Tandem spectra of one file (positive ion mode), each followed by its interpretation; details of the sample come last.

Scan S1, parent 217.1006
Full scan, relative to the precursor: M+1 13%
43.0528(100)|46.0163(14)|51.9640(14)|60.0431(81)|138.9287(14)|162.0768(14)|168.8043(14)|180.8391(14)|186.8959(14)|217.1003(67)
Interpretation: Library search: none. No formula scored well. Small ions: 60.0431 C2H6NO+, 43.0528 C3H7+. Retention 1169 s. Energy setting: 20.

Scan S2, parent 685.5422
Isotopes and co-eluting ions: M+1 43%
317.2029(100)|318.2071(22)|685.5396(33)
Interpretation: Best ion formula, uncertain: C45H74NaO3+. A better scan would help confirm this. Some main peaks are unassigned, so the spectrum may be mixed. Retention 1168 s. Energy setting: 20.

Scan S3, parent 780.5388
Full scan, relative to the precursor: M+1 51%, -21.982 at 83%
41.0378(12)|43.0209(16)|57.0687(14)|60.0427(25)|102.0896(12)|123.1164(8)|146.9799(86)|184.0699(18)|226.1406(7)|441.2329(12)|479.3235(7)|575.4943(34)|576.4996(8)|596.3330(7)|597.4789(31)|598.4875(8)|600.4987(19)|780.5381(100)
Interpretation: Tentatively the lipid PC 34:2 (C42H80NO8P, [M+Na]+). A better scan would help confirm this. Estimated probability 0.59. Retention 1169 s. Energy setting: 20.
Annotated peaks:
- 780.5381 C42H80NNaO8P+ (precursor)
- 596.3330 C29H52NNaO8P+
- 146.9799 C2H5NaO4P+
- 123.1164 C9H15+
- 102.0896 C5H12NO+
- 60.0427 C2H6NO+
- 57.0687 C4H9+
- 41.0378 C3H5+

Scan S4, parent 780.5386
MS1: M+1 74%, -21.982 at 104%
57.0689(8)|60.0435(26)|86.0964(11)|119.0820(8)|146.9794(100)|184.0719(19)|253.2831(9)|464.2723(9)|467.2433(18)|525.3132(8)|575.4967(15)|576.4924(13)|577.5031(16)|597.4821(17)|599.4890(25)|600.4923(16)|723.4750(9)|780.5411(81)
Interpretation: Composition C42H80NNaO8P+; not identified further. A better scan would help confirm this. Estimated probability 0.95. Retention 1170 s. Energy setting: 20.
Annotated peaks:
- 780.5411 C42H80NNaO8P+ (precursor)
- 86.0964 C5H12N+
- 60.0435 C2H6NO+
- 57.0689 C4H9+

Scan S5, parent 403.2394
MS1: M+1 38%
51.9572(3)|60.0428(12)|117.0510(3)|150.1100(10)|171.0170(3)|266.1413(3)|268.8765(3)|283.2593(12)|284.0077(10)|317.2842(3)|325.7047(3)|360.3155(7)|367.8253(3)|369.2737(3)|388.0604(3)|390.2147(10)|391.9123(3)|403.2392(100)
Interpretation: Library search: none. No formula scored well. Small ions: 150.1100 C6H16NO3+, 60.0428 C2H6NO+. Retention 1169 s. Energy setting: 20.

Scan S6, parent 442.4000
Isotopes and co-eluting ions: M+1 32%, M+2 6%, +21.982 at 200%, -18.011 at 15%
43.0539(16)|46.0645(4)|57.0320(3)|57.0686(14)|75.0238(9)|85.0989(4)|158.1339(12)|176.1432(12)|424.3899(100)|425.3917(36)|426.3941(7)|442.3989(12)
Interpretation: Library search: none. No formula scored well. Neutral losses: H2O to 424.3899. Small ions: 57.0686 C4H9+, 43.0539 C3H7+. Retention 1169 s. Energy setting: 20.

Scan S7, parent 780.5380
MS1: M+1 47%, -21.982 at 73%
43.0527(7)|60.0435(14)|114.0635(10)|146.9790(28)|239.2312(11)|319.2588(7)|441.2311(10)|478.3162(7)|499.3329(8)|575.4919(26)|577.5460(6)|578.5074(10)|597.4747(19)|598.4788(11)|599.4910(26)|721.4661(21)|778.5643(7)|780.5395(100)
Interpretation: Composition C42H80NNaO8P+; not identified further. Class: Glycerophospholipids. A better scan would help confirm this. Estimated probability 0.93. Retention 1169 s. Energy setting: 20.
Annotated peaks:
- 780.5395 C42H80NNaO8P+ (precursor)
- 721.4661 C39H71NaO8P+ loss of C3H9N
- 60.0435 C2H6NO+
- 43.0527 C3H7+

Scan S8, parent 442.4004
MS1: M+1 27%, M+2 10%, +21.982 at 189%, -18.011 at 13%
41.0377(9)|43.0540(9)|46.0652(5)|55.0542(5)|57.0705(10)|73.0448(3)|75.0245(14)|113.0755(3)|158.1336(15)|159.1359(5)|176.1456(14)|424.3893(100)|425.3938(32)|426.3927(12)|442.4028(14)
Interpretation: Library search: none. Candidate ion formulas, none certain: C25H52N3O3+ (score 0.10, explains 61%). Neutral losses: H2O to 424.3893. Small ions: 57.0705 C4H9+, 55.0542 C4H7+, 46.0652 C2H8N+, 43.0540 C3H7+, 41.0377 C3H5+. Retention 1170 s. Energy setting: 20.

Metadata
Species: Homo sapiens
MS platform: Bruker TIMS tof MS
Material: urine
Extract: untreated raw urine
Sample metadata: chromatography: Reversed phase; Bruker Intensity Solo 1.8 C18-2 (2.1 × 100 mm 1.8 μm 90 Å); factor: Metabolite peak Area; sample source: Urine
Data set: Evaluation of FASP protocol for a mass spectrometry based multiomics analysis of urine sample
